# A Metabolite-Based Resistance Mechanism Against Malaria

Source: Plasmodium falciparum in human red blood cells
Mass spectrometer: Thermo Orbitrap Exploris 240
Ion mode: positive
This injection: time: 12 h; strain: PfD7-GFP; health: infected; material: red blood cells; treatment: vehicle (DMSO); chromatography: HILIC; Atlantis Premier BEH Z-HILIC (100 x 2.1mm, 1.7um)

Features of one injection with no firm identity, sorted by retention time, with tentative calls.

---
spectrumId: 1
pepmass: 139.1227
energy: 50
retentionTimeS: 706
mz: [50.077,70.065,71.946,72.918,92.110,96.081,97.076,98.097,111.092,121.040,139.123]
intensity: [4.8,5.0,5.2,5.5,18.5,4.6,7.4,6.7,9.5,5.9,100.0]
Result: The ion is C8H15N2+.

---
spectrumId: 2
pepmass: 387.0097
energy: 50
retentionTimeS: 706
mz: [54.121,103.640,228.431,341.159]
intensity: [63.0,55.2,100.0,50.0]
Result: The ion is C10H13KN4O8P+. This ion alone may not settle the call. Some main peaks are unassigned, so the spectrum may be mixed.

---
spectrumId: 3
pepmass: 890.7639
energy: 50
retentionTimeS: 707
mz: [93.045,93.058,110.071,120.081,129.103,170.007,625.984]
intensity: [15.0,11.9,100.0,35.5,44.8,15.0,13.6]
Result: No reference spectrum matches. No confident formula. By mass alone: 120.081 C8H10N+, 110.071 C5H8N3+, 93.045 C5H5N2+. Commonly read as 120.081 (phenylalanine immonium), 110.071 (histidine immonium), though other structures fit. The spectrum may be mixed.

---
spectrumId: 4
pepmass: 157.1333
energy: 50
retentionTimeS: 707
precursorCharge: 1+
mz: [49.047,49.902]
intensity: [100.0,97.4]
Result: The ion is C8H17N2O+. A better scan would help confirm this. Some main peaks are unassigned, so the spectrum may be mixed.

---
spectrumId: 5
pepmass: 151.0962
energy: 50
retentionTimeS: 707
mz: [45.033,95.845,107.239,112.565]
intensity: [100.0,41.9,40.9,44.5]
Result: The ion is C6H15O4+. A better scan would help confirm this. Some main peaks are unassigned, so the spectrum may be mixed.

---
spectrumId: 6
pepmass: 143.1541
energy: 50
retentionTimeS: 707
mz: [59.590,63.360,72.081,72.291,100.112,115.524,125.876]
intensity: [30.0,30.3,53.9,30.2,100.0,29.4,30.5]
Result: The ion is C8H19N2+.
Peak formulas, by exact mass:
m/z 100.112 C6H14N+ (loss of C2H5N)
m/z 72.081 C4H10N+ (loss of C4H9N)

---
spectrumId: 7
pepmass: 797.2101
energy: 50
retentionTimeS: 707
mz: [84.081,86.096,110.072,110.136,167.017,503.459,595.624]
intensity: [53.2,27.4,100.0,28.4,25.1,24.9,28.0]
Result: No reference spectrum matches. No confident formula. By mass alone: 110.072 C5H8N3+, 86.096 C5H12N+, 84.081 C5H10N+. Commonly read as 110.072 (histidine immonium), 86.096 (leucine or isoleucine immonium), 84.081 (lysine or pipecolate immonium), though other structures fit.

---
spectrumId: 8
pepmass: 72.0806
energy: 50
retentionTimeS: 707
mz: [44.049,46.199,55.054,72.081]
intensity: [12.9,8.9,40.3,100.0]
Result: Likely formula C4H9N ([M+H]+, ion C4H10N+).
Candidates, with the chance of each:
Pyrrolidine, C1CCNC1 as [M+H]+ (22%)
1-aminobutan-2-ol, CCC(O)CN as [M+H-H2O]+ (3%)
none of these (75%)
Peak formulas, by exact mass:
m/z 72.081 precursor
m/z 55.054 C4H7+ (loss of NH3)
m/z 44.049 C2H6N+ (loss of C2H4)

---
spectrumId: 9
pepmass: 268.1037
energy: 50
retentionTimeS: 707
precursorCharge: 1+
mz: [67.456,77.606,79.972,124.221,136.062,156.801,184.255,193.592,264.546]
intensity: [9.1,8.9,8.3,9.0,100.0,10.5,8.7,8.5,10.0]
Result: Tentative composition C10H14N5O4+.
Candidates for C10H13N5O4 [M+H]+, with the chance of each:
2-(hydroxymethyl)-5-(2-imino-1H-purin-9-yl)oxolane-3,4-diol, N=c1nc2c(c[nH]1)ncn2C1OC(CO)C(O)C1O (15%)
2-(6-aminopurin-9-yl)oxane-3,4,5-triol, Nc1ncnc2c1ncn2C1OCC(O)C(O)C1O (6%)
Adenosine, Nc1ncnc2c1ncn2C1OC(CO)C(O)C1O (5%)
none of these (74%)
Peak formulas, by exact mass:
m/z 136.062 C5H6N5+

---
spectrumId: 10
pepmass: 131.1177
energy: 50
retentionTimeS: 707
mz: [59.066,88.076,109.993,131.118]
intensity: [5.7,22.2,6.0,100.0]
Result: Likely formula C6H14N2O ([M+H]+, ion C6H15N2O+).
Peak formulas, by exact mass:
m/z 131.118 precursor
m/z 88.076 C4H10NO+ (loss of C2H5N)

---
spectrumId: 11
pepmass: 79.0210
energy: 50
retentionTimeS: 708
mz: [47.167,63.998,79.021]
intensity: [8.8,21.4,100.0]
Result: Likely Dimethyl sulfoxide, C[S+](C)[O-] (C2H6OS, [M+H]+). A better scan would help confirm this.
Candidates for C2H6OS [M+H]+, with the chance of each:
Dimethyl sulfoxide, C[S+](C)[O-] (84%)
none of these (16%)

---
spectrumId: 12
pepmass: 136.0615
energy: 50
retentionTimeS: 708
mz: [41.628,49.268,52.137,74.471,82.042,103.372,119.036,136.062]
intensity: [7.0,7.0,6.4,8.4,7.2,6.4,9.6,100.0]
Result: The ion is C5H6N5+. A better scan would help confirm this.

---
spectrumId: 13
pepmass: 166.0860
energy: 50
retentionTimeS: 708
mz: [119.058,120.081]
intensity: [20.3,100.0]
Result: Likely formula C9H11NO2 ([M+H]+, ion C9H12NO2+). A better scan would help confirm this.
Candidates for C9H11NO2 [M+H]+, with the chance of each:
Phenylalanine, NC(Cc1ccccc1)C(=O)O (13%)
none of these (87%)
Peak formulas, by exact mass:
m/z 120.081 C8H10N+ (loss of CH2O2)

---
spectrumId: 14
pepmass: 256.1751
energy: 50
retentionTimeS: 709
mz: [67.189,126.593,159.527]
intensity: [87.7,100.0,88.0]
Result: The ion is C10H26NO6+. This ion alone may not settle the call. Some main peaks are unassigned, so the spectrum may be mixed.

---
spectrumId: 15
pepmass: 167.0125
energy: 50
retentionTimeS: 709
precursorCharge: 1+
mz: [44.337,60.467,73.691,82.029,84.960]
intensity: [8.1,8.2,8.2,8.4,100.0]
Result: Likely inorganic or metal-containing ion. A better scan would help confirm this.

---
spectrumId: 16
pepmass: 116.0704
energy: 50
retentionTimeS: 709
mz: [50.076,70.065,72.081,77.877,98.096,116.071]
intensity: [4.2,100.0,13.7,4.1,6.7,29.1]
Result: Likely formula C5H9NO2 ([M+H]+, ion C5H10NO2+). Class: Carboxylic acids and derivatives.
Candidates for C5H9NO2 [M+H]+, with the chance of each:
Proline, O=C(O)C1CCCN1 (37%)
none of these (63%)
Peak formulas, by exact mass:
m/z 116.071 precursor
m/z 72.081 C4H10N+ (loss of CO2)
m/z 70.065 C4H8N+ (loss of CH2O2)
